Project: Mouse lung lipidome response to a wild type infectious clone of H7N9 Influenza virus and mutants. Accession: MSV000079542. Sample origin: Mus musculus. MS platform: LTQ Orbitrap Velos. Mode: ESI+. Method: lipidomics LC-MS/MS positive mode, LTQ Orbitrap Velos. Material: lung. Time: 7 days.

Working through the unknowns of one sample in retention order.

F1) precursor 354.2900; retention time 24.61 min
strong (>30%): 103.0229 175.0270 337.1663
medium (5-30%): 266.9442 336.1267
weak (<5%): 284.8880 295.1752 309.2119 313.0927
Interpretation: Likely siloxane background ion. This scan alone may not settle the call.

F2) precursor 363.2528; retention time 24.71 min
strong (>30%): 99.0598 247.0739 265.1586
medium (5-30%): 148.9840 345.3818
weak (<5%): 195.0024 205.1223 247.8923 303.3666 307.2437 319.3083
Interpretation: Ion formula C22H35O4+; adduct and structure open. This scan alone may not settle the call. Some main peaks are unassigned, so the spectrum may be mixed.

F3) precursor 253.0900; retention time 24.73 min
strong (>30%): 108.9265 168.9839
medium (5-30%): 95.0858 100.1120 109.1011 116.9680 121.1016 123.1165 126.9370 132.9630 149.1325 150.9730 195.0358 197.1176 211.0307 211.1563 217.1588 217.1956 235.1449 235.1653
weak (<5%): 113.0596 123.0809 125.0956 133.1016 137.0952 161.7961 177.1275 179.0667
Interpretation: Small ions: 149.1325 C11H17+, 123.1165 C9H15+, 121.1016 C9H13+, 109.1011 C8H13+, 95.0858 C7H11+.

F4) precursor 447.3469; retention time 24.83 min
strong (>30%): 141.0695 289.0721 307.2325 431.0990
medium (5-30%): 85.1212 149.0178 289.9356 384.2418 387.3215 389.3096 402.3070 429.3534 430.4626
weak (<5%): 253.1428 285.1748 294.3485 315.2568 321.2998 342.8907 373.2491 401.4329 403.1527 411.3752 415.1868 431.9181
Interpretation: Ion formula probably C28H47O4+. Some main peaks are unassigned, so the spectrum may be mixed.

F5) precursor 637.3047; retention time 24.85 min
strong (>30%): 525.1797 [C25H35O8P2+] 581.2426 [C29H43O8P2+]
medium (5-30%): 184.0732 337.0235 [C11H15O8P2+] 393.0865 [C15H23O8P2+] 469.1168 [C21H27O8P2+] 637.3043 [C33H51O8P2+ (precursor)]
weak (<5%): 100.1124 147.1168
Interpretation: [M+H]+ of C33H50O8P2; best candidate, uncertain: CC(C)(C)c1ccc(OP2(=O)OCC3(CO2)COP(=O)(Oc2ccc(C(C)(C)C)cc2C(C)(C)C)OC3)c(C(C)(C)C)c1. This scan alone may not settle the call.
Structure candidates for C33H50O8P2 [M+H]+, most likely first: CC(C)(C)c1ccc(OP2(=O)OCC3(CO2)COP(=O)(Oc2ccc(C(C)(C)C)cc2C(C)(C)C)OC3)c(C(C)(C)C)c1, p=0.60; something else, p=0.40

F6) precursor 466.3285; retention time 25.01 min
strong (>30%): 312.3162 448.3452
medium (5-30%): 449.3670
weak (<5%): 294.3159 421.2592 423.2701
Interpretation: Ion formula C23H49NO6P+; adduct and structure open. This scan alone may not settle the call. Some main peaks are unassigned, so the spectrum may be mixed.

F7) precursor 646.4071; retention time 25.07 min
strong (>30%): 165.0910 [C10H13O2+] 341.3050 [C21H41O3+] 395.3154 [C24H43O4+] 505.3885 [C31H53O5+]
medium (5-30%): 123.0805 [C8H11O+] 137.0962 [C9H13O+] 183.1015 [C10H15O3+] 184.0731 [C5H15NO4P+] 239.1276 [C13H19O4+]
weak (<5%): 95.0857 [C7H11+] 97.1013 109.1012 119.0856 121.0649 123.1165 129.0543 147.0802 155.0100 208.1331 267.2678 310.3106
Interpretation: Ion formula probably C33H61NO9P+.

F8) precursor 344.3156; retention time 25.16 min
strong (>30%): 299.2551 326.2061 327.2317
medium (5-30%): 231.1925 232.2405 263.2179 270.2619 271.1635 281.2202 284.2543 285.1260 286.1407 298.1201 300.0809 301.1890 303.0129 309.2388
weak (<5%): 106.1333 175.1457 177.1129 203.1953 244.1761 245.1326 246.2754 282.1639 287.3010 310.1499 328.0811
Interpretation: Ion formula probably C20H42NO3+. Some main peaks are unassigned, so the spectrum may be mixed.

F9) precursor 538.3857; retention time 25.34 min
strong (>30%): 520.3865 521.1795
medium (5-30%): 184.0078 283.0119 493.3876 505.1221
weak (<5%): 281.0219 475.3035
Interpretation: Ion formula probably C27H57NO7P+. This scan alone may not settle the call. Some main peaks are unassigned, so the spectrum may be mixed.

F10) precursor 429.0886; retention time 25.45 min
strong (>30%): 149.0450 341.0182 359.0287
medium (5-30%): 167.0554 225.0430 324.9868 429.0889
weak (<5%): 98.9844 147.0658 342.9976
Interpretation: Likely siloxane background ion.

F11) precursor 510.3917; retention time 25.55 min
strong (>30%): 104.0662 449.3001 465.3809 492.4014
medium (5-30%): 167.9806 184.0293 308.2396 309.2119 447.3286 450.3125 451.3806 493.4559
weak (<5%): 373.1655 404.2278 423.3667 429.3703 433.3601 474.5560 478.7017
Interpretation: Ion formula probably C26H57NO6P+. Some main peaks are unassigned, so the spectrum may be mixed.

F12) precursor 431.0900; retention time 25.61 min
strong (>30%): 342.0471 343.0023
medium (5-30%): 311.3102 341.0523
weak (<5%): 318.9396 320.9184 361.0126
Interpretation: Ranked ion formulas (unconfirmed): C20H19N2O7S+, score 0.39.

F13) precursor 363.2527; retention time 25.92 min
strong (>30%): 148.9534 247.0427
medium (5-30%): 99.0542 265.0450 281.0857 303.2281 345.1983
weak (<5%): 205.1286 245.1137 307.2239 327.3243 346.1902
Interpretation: Ion formula C22H35O4+; adduct and structure open. This scan alone may not settle the call. Some main peaks are unassigned, so the spectrum may be mixed.

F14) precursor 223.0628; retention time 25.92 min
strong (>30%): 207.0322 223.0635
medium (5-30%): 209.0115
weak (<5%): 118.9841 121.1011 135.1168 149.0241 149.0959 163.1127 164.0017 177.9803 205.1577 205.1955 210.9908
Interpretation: Likely siloxane background ion.

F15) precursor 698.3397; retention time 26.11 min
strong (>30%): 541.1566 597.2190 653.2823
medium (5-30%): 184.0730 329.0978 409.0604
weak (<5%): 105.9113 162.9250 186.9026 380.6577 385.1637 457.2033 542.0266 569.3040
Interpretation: Ranked ion formulas (unconfirmed): C34H52NO14+, score 0.11. Precursor loses C2H7N to 653.2823.
